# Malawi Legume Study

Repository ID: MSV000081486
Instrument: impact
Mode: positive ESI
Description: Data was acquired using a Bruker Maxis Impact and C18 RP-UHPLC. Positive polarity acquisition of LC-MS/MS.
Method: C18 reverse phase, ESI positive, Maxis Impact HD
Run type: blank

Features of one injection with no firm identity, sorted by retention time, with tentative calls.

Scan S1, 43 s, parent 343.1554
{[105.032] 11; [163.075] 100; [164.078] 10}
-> [M+H]+ of C20H22O5; best candidate, uncertain: Di(propylene glycol) dibenzoate, CC(COCC(C)OC(=O)c1ccccc1)OC(=O)c1ccccc1. Likely class: Benzene and substituted derivatives. Estimated probability 0.61.
Chance of each structure for C20H22O5 [M+H]+: Di(propylene glycol) dibenzoate, CC(COCC(C)OC(=O)c1ccccc1)OC(=O)c1ccccc1 (0.61) | 2-(2-benzoyloxypropoxy)propyl benzoate, CC(COC(=O)c1ccccc1)OCC(C)OC(=O)c1ccccc1 (0.11) | 3-(3-benzoyloxypropoxy)propyl benzoate, O=C(OCCCOCCCOC(=O)c1ccccc1)c1ccccc1 (0.10) | 2-(1-benzoyloxypropan-2-yloxy)propyl benzoate, CC(COC(=O)c1ccccc1)OC(C)COC(=O)c1ccccc1 (0.09) | something else (0.09)
Fragment ions: m/z 105.032 C7H5O+ | m/z 163.075 C10H11O2+

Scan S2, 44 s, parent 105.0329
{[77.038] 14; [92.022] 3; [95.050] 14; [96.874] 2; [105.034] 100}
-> Ion formula C7H5O+; adduct and structure open. Possibly formed in the source.

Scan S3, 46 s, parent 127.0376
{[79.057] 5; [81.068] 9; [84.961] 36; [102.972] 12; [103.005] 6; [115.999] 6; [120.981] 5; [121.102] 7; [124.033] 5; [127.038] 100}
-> Reads as inorganic or metal-containing ion. A better scan would help confirm this. Estimated probability 0.65.

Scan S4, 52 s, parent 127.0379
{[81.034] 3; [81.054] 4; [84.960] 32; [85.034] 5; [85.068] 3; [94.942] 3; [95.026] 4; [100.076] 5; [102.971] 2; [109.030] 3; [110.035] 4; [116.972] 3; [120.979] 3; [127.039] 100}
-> Tentative composition C6H7O3+. A better scan would help confirm this.

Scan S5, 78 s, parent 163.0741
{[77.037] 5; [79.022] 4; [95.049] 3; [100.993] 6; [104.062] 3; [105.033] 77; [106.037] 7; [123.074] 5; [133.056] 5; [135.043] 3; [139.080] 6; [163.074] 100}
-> Likely formula C10H10O2 ([M+H]+, ion C10H11O2+). A better scan would help confirm this. Estimated probability 0.87.
Chance of each structure for C10H10O2 [M+H]+: Benzoylacetone, CC(=O)CC(=O)c1ccccc1 (0.30) | 1-(7-methoxycyclohepta-1,3,4,6-tetraen-1-yl)ethanone, COC1=CC=C=CC=C1C(C)=O (0.10) | Allyl benzoate, C=CCOC(=O)c1ccccc1 (0.09) | something else (0.51)
Fragment ions: m/z 105.033 C7H5O+ (C3H6O lost) | m/z 163.074 C10H11O2+ precursor

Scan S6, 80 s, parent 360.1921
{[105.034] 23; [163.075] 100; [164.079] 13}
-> Ranked ion formulas (unconfirmed): C19H26N3O4+ (53% of fragment height).

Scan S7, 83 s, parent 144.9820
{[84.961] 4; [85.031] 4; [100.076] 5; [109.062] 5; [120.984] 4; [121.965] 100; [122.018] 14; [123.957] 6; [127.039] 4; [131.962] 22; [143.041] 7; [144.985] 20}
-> Reads as inorganic or metal-containing ion. Estimated probability 0.80.

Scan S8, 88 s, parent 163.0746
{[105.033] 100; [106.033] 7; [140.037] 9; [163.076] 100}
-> Likely formula C10H10O2 ([M+H]+, ion C10H11O2+). Estimated probability 0.73.
Chance of each structure for C10H10O2 [M+H]+: Allyl benzoate, C=CCOC(=O)c1ccccc1 (0.34) | Benzoylacetone, CC(=O)CC(=O)c1ccccc1 (0.04) | something else (0.62)
Fragment ions: m/z 105.033 C7H5O+ (C3H6O lost) | m/z 163.076 C10H11O2+ precursor
